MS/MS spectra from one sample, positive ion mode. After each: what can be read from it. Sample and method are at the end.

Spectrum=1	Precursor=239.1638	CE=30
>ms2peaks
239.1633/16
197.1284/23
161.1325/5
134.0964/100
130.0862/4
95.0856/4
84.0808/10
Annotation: The ion is C14H23O3+. Much of the strong signal is not assigned to this ion.

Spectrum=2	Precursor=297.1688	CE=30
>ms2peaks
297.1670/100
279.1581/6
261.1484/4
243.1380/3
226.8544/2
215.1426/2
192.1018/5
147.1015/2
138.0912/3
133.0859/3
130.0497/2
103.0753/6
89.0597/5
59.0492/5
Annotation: Precursor loses H2O to 279.1581, 2 H2O to 261.1484, 3 H2O to 243.1380. By mass alone: 147.1015 C7H15O3+, 138.0912 C8H12NO+, 133.0859 C6H13O3+, 103.0753 C5H11O2+, 89.0597 C4H9O2+, 59.0492 C3H7O+.

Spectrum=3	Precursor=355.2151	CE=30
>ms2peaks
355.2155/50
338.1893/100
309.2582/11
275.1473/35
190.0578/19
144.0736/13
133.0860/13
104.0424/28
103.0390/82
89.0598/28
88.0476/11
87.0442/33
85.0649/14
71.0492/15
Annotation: Precursor loses NH3 to 338.1893. By mass alone: 133.0860 C6H13O3+, 103.0390 C4H7O3+, 89.0598 C4H9O2+, 87.0442 C4H7O2+, 85.0649 C5H9O+, 71.0492 C4H7O+.

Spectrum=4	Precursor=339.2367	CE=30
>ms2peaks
339.2359/100 "precursor"
280.1625/8
226.8506/6
147.1015/9 "C7H15O3+ (C9H20O4 lost)"
136.1201/6
135.1167/7 "C10H15+"
103.0753/13 "C5H11O2+"
93.0699/9 "C7H9+"
89.0597/12 "C4H9O2+"
86.0318/15
85.0285/59 "C4H5O2+"
81.0699/5 "C6H9+"
60.0808/6
59.0492/24 "C3H7O+"
Annotation: Likely formula C16H34O7 ([M+H]+, ion C16H35O7+).

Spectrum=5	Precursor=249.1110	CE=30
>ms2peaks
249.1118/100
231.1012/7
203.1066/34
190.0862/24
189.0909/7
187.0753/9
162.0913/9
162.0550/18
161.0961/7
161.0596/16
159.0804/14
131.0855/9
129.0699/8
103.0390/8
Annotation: Precursor loses H2O to 231.1012, CH2O2 to 203.1066, C2H4O2 to 189.0909. By mass alone: 131.0855 C10H11+, 129.0699 C10H9+, 103.0390 C4H7O3+.

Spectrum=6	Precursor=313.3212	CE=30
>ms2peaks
313.3210/100 "precursor"
268.2633/98 "C17H34NO+ (C2H7N lost)"
226.8457/11
109.1010/9 "C8H13+"
95.0854/9 "C7H11+"
86.0964/5 "C5H12N+"
85.1011/13 "C6H13+"
83.0854/5 "C6H11+"
81.0698/11 "C6H9+"
71.0856/19 "C5H11+"
69.0698/5 "C5H9+"
57.0699/16 "C4H9+"
Annotation: [M+H]+ of C19H40N2O; a weak lead is N-[3-(dimethylamino)propyl]tetradecanamide, CCCCCCCCCCCCCC(=O)NCCCN(C)C or something close to it.
Chance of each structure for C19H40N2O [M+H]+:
- N-[3-(dimethylamino)propyl]tetradecanamide, CCCCCCCCCCCCCC(=O)NCCCN(C)C: 0.67
- something else: 0.33

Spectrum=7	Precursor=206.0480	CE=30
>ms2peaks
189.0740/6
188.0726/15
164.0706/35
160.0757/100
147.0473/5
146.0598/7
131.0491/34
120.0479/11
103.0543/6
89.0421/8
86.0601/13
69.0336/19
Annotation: Precursor loses C3H2O3 to 120.0479. By mass alone: 103.0543 C8H7+, 86.0601 C4H8NO+, 69.0336 C4H5O+.

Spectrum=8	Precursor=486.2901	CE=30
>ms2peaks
486.2923/100 "precursor"
469.2645/33 "C21H41O11+ (NH3 lost)"
226.8492/19
162.1120/6 "C7H16NO3+"
133.0859/14 "C6H13O3+"
129.0910/14 "C7H13O2+"
127.1117/17 "C8H15O+"
103.0390/83 "C4H7O3+"
89.0597/28 "C4H9O2+"
87.0441/36 "C4H7O2+"
85.0648/12 "C5H9O+"
73.0285/6 "C3H5O2+"
59.0493/7 "C3H7O+"
54.0326/6
Annotation: Ion formula probably C21H44NO11+. The call may need more than this one scan.
Chance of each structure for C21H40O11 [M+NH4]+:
- COC(=O)COCCOCCOCCOCCOCCOCCOCC(=O)OC(C)(C)C: 0.22
- CC(C)(C)OC(=O)COCCOCCOCCOCCOCCOCCOCCC(=O)O: 0.05
- something else: 0.73

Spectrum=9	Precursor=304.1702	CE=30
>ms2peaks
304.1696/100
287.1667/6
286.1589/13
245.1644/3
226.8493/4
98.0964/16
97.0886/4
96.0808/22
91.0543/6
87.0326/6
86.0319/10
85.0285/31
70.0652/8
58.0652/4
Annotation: Precursor loses H2O to 286.1589. By mass alone: 98.0964 C6H12N+, 96.0808 C6H10N+, 91.0543 C7H7+, 85.0285 C4H5O2+, 70.0652 C4H8N+, 58.0652 C3H8N+.

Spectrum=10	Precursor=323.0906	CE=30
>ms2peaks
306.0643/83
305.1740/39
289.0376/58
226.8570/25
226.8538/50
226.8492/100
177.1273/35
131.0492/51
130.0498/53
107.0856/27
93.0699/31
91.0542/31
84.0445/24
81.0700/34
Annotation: Precursor loses NH3 to 306.0643. By mass alone: 130.0498 C5H8NO3+, 107.0856 C8H11+, 93.0699 C7H9+, 91.0542 C7H7+, 84.0445 C4H6NO+, 81.0700 C6H9+.

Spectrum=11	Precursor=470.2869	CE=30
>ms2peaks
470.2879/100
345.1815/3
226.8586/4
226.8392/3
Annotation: The ion is C26H41NNaO5+. This ion alone may not settle the call.

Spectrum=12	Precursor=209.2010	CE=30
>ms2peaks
209.2011/100 "precursor"
191.1063/1
181.0968/1
127.1230/12 "C7H15N2+ (C6H10 lost)"
121.0649/1
107.0856/1 "C8H11+ (C5H14N2 lost)"
97.0648/1
89.0598/1
83.0856/3 "C6H11+ (C7H14N2 lost)"
59.0492/1
Annotation: Likely formula C13H24N2 ([M+H]+, ion C13H25N2+).
Chance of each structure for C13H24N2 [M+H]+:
- N,N'-dicyclohexylmethanimidamide, C(=NC1CCCCC1)NC1CCCCC1: 0.12
- something else: 0.88

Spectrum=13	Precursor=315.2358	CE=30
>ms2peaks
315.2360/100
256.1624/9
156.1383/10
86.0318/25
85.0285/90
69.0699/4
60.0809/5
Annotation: The ion is C17H32NO4+. Likely class: Fatty Acyls. The selected precursor is its M+1 isotope peak.

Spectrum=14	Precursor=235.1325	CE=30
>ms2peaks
235.1328/100 "precursor"
217.1223/17 "C14H17O2+ (H2O lost)"
193.1223/9 "C12H17O2+ (C2H2O lost)"
189.1273/14 "C13H17O+ (CH2O2 lost)"
181.0858/12 "C10H13O3+ (C4H6 lost)"
175.1117/10 "C12H15O+ (C2H4O2 lost)"
171.1168/7 "C13H15+ (CH2O2 + H2O lost)"
161.1324/10 "C12H17+ (C2H2O3 lost)"
135.0804/30 "C9H11O+ (C5H8O2 lost)"
123.0804/10 "C8H11O+ (C6H8O2 lost)"
119.0855/7 "C9H11+ (C5H8O3 lost)"
105.0738/23
104.0706/32
55.0543/8 "C4H7+ (C10H12O3 lost)"
Annotation: The ion is C14H19O3+.

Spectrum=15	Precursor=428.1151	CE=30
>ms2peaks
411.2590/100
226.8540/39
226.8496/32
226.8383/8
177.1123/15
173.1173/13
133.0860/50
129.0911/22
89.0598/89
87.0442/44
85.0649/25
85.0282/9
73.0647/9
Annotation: By mass alone: 173.1173 C9H17O3+, 133.0860 C6H13O3+, 129.0911 C7H13O2+, 89.0598 C4H9O2+, 87.0442 C4H7O2+, 85.0649 C5H9O+, 85.0282 C4H5O2+, 73.0647 C4H9O+.

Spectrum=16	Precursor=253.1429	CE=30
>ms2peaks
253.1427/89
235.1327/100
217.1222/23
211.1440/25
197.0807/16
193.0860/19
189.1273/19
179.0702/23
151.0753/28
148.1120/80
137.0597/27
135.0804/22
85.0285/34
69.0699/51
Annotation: Precursor loses H2O to 235.1327, 2 H2O to 217.1222, C4H8 to 197.0807, CH2O2 + H2O to 189.1273. By mass alone: 151.0753 C9H11O2+, 148.1120 C10H14N+, 137.0597 C8H9O2+, 135.0804 C9H11O+, 85.0285 C4H5O2+, 69.0699 C5H9+.

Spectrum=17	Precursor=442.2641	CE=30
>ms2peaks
442.2645/100 "precursor"
425.2381/47 "C19H37O10+ (NH3 lost)"
226.8462/11
173.1172/7 "C9H17O3+"
143.0703/11 "C7H11O3+"
133.0859/17 "C6H13O3+"
129.0910/15 "C7H13O2+"
103.0390/99 "C4H7O3+"
89.0598/34 "C4H9O2+"
87.0441/42 "C4H7O2+"
85.0649/16 "C5H9O+"
73.0285/8 "C3H5O2+"
71.0493/8 "C4H7O+"
59.0492/9 "C3H7O+"
Annotation: [M+NH4]+ of C19H36O10; a weak lead is C=CCOCCOCCOCCOCCOCCOCCOCCOCC(=O)O or something close to it.
Chance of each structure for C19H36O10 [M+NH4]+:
- C=CCOCCOCCOCCOCCOCCOCCOCCOCC(=O)O: 0.37
- something else: 0.63

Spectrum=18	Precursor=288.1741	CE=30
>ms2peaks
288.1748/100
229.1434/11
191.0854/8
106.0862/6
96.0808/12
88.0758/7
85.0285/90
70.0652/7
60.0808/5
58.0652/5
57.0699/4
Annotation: Ion formula probably C21H22N+.

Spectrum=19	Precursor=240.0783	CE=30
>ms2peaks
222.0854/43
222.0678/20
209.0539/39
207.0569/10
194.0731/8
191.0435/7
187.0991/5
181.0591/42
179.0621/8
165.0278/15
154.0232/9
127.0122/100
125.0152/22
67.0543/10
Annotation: The ion is C12H15ClNO2+. A better scan would help confirm this. Much of the strong signal is not assigned to this ion.

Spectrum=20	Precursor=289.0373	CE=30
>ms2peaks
289.0376/30 "precursor"
243.0320/7 "C10H11O5S+ (CH2O2 lost)"
229.0164/43 "C9H9O5S+ (C2H4O2 lost)"
209.0807/7 "C11H13O4+ (SO3 lost)"
203.0007/5 "C7H7O5S+ (C4H6O2 lost)"
191.0702/5 "C11H11O3+ (H2O4S lost)"
163.0753/7 "C10H11O2+ (CH2O5S lost)"
149.0597/30 "C9H9O2+ (C2H4O5S lost)"
131.0491/100 "C9H7O+ (C2H6O6S lost)"
123.0440/11 "C7H7O2+ (C4H6O5S lost)"
117.0698/13 "C9H9+ (C2H4O7S lost)"
103.0542/10 "C8H7+ (C3H6O7S lost)"
86.0318/5
85.0285/16 "C4H5O2+"
Annotation: Likely formula C11H12O7S ([M+H]+, ion C11H13O7S+).
Chance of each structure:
- O=C1CCC(Cc2ccc(O)c(OS(=O)(=O)O)c2)O1 as [M+H]+: 0.05
- O=C1CCC(Cc2ccc(OS(=O)(=O)O)c(O)c2)O1 as [M+H]+: 0.03
- 4-hydroxy-5-(4-hydroxy-3-sulfooxyphenyl)pentanoic acid, O=C(O)CCC(O)Cc1ccc(O)c(OS(=O)(=O)O)c1 as [M+H-H2O]+: 0.03
- something else: 0.89

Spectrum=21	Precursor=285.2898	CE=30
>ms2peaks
285.2901/100 "precursor"
240.2320/97 "C15H30NO+ (C2H7N lost)"
226.8489/4
183.1743/4 "C12H23O+ (C5H14N2 lost)"
71.0856/4 "C5H11+"
60.0808/6 "C3H10N+"
57.0699/5 "C4H9+"
Annotation: [M+H]+ of C17H36N2O; a weak lead is N-[3-(Dimethylamino)propyl]dodecanamide, CCCCCCCCCCCC(=O)NCCCN(C)C or something close to it.
Chance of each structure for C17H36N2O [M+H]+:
- N-[3-(Dimethylamino)propyl]dodecanamide, CCCCCCCCCCCC(=O)NCCCN(C)C: 0.64
- something else: 0.36

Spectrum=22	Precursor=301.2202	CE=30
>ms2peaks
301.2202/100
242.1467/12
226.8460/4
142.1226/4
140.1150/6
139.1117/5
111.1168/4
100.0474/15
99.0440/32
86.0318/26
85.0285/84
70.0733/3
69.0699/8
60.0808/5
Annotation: The ion is C16H30NO4+. Likely class: Fatty Acyls. The selected precursor is its M+1 isotope peak.

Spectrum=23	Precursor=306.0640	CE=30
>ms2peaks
306.0642/17 "precursor"
289.0376/100 "C11H13O7S+ (NH3 lost)"
247.0963/9
243.0320/6 "C10H11O5S+ (CH5NO2 lost)"
229.0164/39 "C9H9O5S+ (C2H7NO2 lost)"
209.0807/9 "C11H13O4+ (H3NO3S lost)"
181.1053/5
163.0753/11 "C10H11O2+ (CH5NO5S lost)"
149.0597/27 "C9H9O2+ (C2H7NO5S lost)"
145.0647/12 "C10H9O+ (CH7NO6S lost)"
131.0491/73 "C9H7O+ (C2H9NO6S lost)"
123.0440/6 "C7H7O2+ (C4H9NO5S lost)"
117.0698/11 "C9H9+ (C2H7NO7S lost)"
85.0285/55 "C4H5O2+"
Annotation: Ion formula probably C11H16NO7S+.
Chance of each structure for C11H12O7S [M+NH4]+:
- O=C1CCC(Cc2ccc(O)c(OS(=O)(=O)O)c2)O1: 0.16
- O=C1CCC(Cc2ccc(OS(=O)(=O)O)c(O)c2)O1: 0.04
- something else: 0.80

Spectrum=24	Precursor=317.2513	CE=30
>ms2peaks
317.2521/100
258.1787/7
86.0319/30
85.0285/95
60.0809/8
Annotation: The ion is C17H34NO4+. The selected precursor is its M+1 isotope peak.

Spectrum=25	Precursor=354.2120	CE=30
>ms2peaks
354.2122/33 "precursor"
354.2086/29 "precursor"
337.1858/89 "C15H29O8+ (NH3 lost)"
274.1438/70
189.0546/47 "C11H9O3+ (C4H23NO5 lost)"
143.0703/19 "C7H11O3+"
133.0859/18 "C6H13O3+"
129.0910/19 "C7H13O2+"
103.0390/100 "C4H7O3+"
89.0598/30 "C4H9O2+"
87.0441/48 "C4H7O2+"
85.0649/17 "C5H9O+"
85.0285/20 "C4H5O2+"
71.0492/19 "C4H7O+"
Annotation: Ion formula probably C15H32NO8+.

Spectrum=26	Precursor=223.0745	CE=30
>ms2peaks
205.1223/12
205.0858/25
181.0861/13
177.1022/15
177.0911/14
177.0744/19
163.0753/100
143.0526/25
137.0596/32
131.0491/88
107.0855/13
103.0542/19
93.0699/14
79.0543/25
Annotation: By mass alone: 103.0542 C8H7+, 93.0699 C7H9+, 79.0543 C6H7+. Candidate ion formulas, none certain: C15H11O2+ (score 0.16, explains 61%).

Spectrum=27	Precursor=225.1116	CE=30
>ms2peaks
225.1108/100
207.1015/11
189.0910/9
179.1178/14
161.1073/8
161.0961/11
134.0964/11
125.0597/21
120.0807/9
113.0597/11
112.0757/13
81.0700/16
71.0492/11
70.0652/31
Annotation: Precursor loses H2O to 207.1015, 2 H2O to 189.0910, CH2O2 + H2O to 161.0961. By mass alone: 161.1073 C10H13N2+, 134.0964 C9H12N+, 125.0597 C7H9O2+, 120.0807 C8H10N+, 113.0597 C6H9O2+, 81.0700 C6H9+, 71.0492 C4H7O+, 70.0652 C4H8N+.

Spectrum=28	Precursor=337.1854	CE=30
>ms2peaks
205.0352/10
143.0704/27 "C7H11O3+ (C8H18O5 lost)"
133.0860/20 "C6H13O3+"
129.0910/15 "C7H13O2+"
109.1012/25 "C8H13+"
103.0390/61 "C4H7O3+"
89.0598/36 "C4H9O2+"
87.0442/30 "C4H7O2+"
86.0319/23
85.0649/11 "C5H9O+"
85.0285/100 "C4H5O2+"
81.0700/16 "C6H9+"
73.0285/16 "C3H5O2+"
71.0493/21 "C4H7O+"
Annotation: Ion formula probably C15H29O8+.

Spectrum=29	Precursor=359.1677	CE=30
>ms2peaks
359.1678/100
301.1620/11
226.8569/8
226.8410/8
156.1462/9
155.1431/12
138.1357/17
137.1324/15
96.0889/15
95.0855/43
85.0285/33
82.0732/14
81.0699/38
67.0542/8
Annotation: By mass alone: 155.1431 C10H19O+, 137.1324 C10H17+, 95.0855 C7H11+, 85.0285 C4H5O2+, 81.0699 C6H9+, 67.0542 C5H7+.
